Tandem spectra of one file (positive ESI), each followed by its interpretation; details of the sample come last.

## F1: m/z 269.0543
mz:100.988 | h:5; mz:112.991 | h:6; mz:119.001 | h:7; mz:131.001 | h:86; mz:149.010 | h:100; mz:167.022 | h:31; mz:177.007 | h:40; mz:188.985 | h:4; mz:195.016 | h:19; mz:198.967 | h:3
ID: Reads as metal adduct ion. Estimated probability 0.70. tR 807 s.

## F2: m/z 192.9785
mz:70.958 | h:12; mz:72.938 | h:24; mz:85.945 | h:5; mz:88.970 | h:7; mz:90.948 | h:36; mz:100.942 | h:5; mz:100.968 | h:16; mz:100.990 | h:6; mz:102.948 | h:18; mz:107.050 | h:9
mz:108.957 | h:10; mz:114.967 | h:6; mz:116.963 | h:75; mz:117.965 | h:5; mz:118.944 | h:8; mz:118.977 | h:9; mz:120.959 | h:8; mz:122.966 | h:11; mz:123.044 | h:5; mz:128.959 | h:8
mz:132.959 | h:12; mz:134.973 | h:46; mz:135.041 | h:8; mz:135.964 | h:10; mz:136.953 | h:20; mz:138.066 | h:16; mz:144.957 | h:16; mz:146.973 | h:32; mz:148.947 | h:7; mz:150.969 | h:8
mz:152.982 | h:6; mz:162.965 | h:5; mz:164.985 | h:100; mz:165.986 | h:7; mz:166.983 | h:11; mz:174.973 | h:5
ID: Reads as inorganic or metal-containing ion. Estimated probability 0.80. tR 797 s.

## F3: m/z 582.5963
mz:184.979 | h:5; mz:203.055 | h:3; mz:207.021 | h:3; mz:281.296 | h:35 | ann:C18H37N2+; mz:282.224 | h:3; mz:282.281 | h:100 | ann:C18H36NO+; mz:283.284 | h:25; mz:299.307 | h:56 | ann:C18H39N2O+; mz:300.312 | h:9; mz:310.307 | h:3
mz:537.537 | h:23 | ann:C34H69N2O2+ loss of C2H7N; mz:538.542 | h:10; mz:579.349 | h:3; mz:580.359 | h:3
ID: Likely N-[2-(hexadecanoylamino)ethyl]octadecanamide, CCCCCCCCCCCCCCCCCC(=O)NCCNC(=O)CCCCCCCCCCCCCCC or a close isomer (C36H72N2O2, [M+NH4]+). Estimated probability 0.71. tR 720 s.
Ranked candidates for C36H72N2O2 [M+NH4]+: N-[2-(hexadecanoylamino)ethyl]octadecanamide, CCCCCCCCCCCCCCCCCC(=O)NCCNC(=O)CCCCCCCCCCCCCCC 0.71 | other 0.29

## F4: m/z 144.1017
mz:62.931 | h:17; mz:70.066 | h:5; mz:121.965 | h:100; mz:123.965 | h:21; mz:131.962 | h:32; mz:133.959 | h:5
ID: Reads as inorganic or metal-containing ion. Estimated probability 0.80. tR 725 s.

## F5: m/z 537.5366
mz:203.053 | h:6; mz:281.296 | h:14 | ann:C18H37N2+; mz:282.280 | h:100 | ann:C18H36NO+; mz:283.283 | h:20; mz:299.307 | h:24 | ann:C18H39N2O+; mz:300.309 | h:5; mz:537.535 | h:4 | ann:C34H69N2O2+ precursor
ID: [M+H]+ of C34H68N2O2; a weak lead is N-[2-(hexadecanoylamino)ethyl]hexadecanamide, CCCCCCCCCCCCCCCC(=O)NCCNC(=O)CCCCCCCCCCCCCCC or something close to it. Estimated probability 0.68. tR 718 s.
Ranked candidates for C34H68N2O2 [M+H]+: N-[2-(hexadecanoylamino)ethyl]hexadecanamide, CCCCCCCCCCCCCCCC(=O)NCCNC(=O)CCCCCCCCCCCCCCC 0.68 | other 0.32

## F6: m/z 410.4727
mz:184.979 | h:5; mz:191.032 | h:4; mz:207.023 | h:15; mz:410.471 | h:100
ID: Tentative composition C28H60N+. tR 769 s.

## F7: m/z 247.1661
mz:107.059 | h:10; mz:124.086 | h:100 | ann:C6H10N3+; mz:125.088 | h:5; mz:148.089 | h:19; mz:149.089 | h:5; mz:165.114 | h:11 | ann:C8H13N4+ loss of C4H6N2; mz:189.115 | h:5 | ann:C10H13N4+ loss of C2H6N2
ID: Tentative composition C12H19N6+. Estimated probability 0.74. tR 787 s.

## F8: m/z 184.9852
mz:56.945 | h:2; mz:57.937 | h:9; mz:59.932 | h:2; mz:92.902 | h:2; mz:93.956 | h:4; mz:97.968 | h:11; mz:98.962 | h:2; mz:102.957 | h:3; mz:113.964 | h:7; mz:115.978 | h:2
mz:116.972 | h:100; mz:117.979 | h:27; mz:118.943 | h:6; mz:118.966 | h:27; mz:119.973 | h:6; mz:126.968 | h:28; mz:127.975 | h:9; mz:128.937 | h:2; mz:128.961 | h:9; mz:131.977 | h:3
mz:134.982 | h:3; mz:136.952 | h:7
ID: Reads as inorganic or metal-containing ion. Estimated probability 0.80. tR 795 s.

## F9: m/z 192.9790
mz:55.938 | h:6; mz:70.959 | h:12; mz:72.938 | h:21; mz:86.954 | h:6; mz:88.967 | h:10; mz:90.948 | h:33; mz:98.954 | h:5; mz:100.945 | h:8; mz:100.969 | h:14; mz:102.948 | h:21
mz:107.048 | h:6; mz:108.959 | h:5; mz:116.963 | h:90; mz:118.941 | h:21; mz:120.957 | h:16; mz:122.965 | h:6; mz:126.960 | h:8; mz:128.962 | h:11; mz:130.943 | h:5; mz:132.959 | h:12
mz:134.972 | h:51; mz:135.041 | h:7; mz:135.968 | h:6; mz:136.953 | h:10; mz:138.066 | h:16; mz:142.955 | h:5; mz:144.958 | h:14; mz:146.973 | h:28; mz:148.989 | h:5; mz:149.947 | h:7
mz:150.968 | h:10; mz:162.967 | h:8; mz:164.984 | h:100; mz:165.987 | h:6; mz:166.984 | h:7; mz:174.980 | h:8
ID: Reads as inorganic or metal-containing ion. Estimated probability 0.80. tR 799 s.

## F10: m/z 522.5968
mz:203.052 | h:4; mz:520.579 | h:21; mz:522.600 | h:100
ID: Ion formula C36H76N+; adduct and structure open. tR 597 s.

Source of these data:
Source given for the study: food fermentation metagenome
Instrument: maXis
Preparation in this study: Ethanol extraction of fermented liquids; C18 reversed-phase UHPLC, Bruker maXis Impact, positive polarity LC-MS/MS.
Material: Wine_table_red
Method: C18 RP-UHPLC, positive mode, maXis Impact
Food ontology: port, red
Extract: ethanol
Setting: beverage
Data set: GFOP - Food - Plate3 fermentedLQ
